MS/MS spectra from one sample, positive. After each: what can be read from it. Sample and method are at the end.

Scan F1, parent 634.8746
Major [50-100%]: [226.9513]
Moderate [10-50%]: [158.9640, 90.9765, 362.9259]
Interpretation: Likely inorganic or metal-containing ion. Confidence 0.80. Observed at 1081 s.

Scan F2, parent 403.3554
Major [50-100%]: [367.3346 [C27H43+], 159.1168 [C12H15+]]
Moderate [10-50%]: [95.0856 [C7H11+], 249.1398, 83.0856 [C6H11+], 385.3438, 111.1169 [C8H15+], 81.0699 [C6H9+], 149.1328 [C11H17+], 209.1089, 71.0857 [C5H11+], 69.0700 [C5H9+], 187.1478 [C14H19+], 97.1012 [C7H13+], 184.0732, 135.1171 [C10H15+], 277.1724, 195.0939]
Interpretation: Ion formula probably C27H47O2+. This spectrum alone may not be enough to confirm it. Confidence 0.57. Observed at 1027 s.
Possible structures for C27H46O2 [M+H]+ (probability): CC(C)CCCC(C)C1CCC2C3CC4OC45CC(O)CCC5(C)C3CCC12C, p=0.21 | 4beta-hydroxy-cholesterol (LMST01010014), CC(C)CCCC(C)C1CCC2C3CC=C4C(O)C(O)CCC4(C)C3CCC12C, p=0.05 | 5Alpha-Cholestan-3Beta-Ol-6-One, CC(C)CCCC(C)C1CCC2C3CC(=O)C4CC(O)CCC4(C)C3CCC12C, p=0.05 | astropectenol D, CC(C)CCCC(C)C1CCC2C3=CCC4CC(O)CCC4(C)C3(O)CCC21C, p=0.05 | other, p=0.64

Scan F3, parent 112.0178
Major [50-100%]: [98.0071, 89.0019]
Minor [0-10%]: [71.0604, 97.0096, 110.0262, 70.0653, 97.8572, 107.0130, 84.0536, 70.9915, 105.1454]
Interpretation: No confident formula. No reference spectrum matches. Observed at 1046 s.

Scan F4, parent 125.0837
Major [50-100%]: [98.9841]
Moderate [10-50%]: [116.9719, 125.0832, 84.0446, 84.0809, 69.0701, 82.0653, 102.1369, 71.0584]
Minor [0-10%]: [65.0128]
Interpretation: By mass alone: 84.0809 C5H10N+, 84.0446 C4H6NO+, 82.0653 C5H8N+, 69.0701 C5H9+. Commonly read as 84.0809 (lysine or pipecolate immonium), 84.0446 (glutamate or glutamine fragment), though other structures fit. No confident formula. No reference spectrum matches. Observed at 1026 s.

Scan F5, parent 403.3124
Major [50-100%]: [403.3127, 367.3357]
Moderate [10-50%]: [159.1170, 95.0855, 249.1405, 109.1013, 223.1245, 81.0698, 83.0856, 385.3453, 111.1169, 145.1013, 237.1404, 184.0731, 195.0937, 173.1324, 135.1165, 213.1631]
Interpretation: Losses from the precursor: HCl to 367.3357. By mass alone: 173.1324 C13H17+, 159.1170 C12H15+, 145.1013 C11H13+, 135.1165 C10H15+, 111.1169 C8H15+, 109.1013 C8H13+, 95.0855 C7H11+, 83.0856 C6H11+, 81.0698 C6H9+. Tentative formulas, best first: C27H44Cl+, score 0.11. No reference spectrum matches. Observed at 1027 s.

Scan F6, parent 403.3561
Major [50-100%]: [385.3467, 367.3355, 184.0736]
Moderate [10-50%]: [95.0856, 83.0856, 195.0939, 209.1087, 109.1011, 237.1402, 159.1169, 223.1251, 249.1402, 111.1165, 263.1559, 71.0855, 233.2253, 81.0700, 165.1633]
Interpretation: Losses from the precursor: H2O to 385.3467, 2 H2O to 367.3355. By mass alone: 165.1633 C12H21+, 159.1169 C12H15+, 111.1165 C8H15+, 109.1011 C8H13+, 95.0856 C7H11+, 83.0856 C6H11+, 81.0700 C6H9+, 71.0855 C5H11+. No confident formula. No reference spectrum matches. Observed at 1060 s.

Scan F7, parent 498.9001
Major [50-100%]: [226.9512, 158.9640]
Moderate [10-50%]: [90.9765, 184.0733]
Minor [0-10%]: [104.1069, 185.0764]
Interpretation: Likely inorganic or metal-containing ion. Confidence 0.80. Observed at 1081 s.

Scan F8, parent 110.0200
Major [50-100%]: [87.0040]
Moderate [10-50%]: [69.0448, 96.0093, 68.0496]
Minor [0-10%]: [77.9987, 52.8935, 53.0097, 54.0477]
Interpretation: Likely magnesium adduct ion: MgC2H4N3O+. A better scan would help confirm this. Confidence 0.90. Observed at 1050 s.

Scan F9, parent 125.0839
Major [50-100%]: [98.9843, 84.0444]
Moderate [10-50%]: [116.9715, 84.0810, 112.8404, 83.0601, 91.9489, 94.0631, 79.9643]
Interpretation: By mass alone: 84.0810 C5H10N+, 84.0444 C4H6NO+, 83.0601 C4H7N2+. Commonly read as 84.0444 (glutamate or glutamine fragment), though other structures fit. No confident formula. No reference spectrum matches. Observed at 1061 s.

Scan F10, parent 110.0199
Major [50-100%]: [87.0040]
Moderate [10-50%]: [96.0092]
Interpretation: Likely magnesium adduct ion: MgC2H4N3O+. Confidence 0.92. Observed at 1079 s.

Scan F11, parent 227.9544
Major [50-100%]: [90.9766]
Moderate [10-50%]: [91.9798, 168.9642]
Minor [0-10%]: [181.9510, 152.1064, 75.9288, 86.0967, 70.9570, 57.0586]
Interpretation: Likely inorganic or metal-containing ion. Confidence 0.80. Observed at 1082 s.

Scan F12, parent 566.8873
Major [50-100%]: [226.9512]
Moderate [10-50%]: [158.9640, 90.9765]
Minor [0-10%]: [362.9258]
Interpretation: Likely inorganic or metal-containing ion. Confidence 0.80. Observed at 1081 s.

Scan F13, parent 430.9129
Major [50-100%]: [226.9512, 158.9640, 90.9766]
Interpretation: Likely inorganic or metal-containing ion. Confidence 0.80. Observed at 1081 s.

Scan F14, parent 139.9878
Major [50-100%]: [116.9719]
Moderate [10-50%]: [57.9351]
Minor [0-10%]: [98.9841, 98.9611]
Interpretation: Likely inorganic or metal-containing ion. Confidence 0.80. Observed at 1037 s.

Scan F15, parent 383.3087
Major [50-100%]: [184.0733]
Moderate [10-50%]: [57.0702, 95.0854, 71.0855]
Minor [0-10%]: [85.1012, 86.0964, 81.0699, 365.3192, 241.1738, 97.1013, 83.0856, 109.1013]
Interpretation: By mass alone: 95.0854 C7H11+, 86.0964 C5H12N+, 85.1012 C6H13+, 81.0699 C6H9+, 71.0855 C5H11+, 57.0702 C4H9+. No confident formula. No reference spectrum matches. Observed at 1054 s.

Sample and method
Organism: Homo sapiens
Preparation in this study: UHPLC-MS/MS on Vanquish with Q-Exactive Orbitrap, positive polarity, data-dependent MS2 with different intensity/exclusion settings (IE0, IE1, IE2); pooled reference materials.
Sample metadata: material: serum; method: LC-MS/MS positive, data-dependent MS2 setting IE1
Study: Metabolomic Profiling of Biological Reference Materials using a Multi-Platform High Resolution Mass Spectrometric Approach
Keywords: Metabolomics, Biofluid
